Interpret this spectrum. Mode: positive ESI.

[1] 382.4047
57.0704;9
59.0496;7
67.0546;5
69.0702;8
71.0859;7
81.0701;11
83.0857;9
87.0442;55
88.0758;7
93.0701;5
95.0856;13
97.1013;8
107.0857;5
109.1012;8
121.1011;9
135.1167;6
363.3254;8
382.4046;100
Low-mass fragments fit 135.1167 C10H15+, 109.1012 C8H13+, 107.0857 C8H11+, 97.1013 C7H13+, 95.0856 C7H11+, 93.0701 C7H9+, 88.0758 C4H10NO+, 87.0442 C4H7O2+, 83.0857 C6H11+, 81.0701 C6H9+, 71.0859 C5H11+, 69.0702 C5H9+, 67.0546 C5H7+, 59.0496 C3H7O+, 57.0704 C4H9+. Formula: undetermined. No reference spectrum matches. RT 5.8 min.

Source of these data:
Organism or sample type: Homo sapiens
Acquired on: Q Exactive
Extract: ethanol-water (9:1)
Material: arm skin
Method: C18 positive ESI, Q Exactive
Clinical group: healthy
Data set: Amerindians UrbanizationGradient
MassIVE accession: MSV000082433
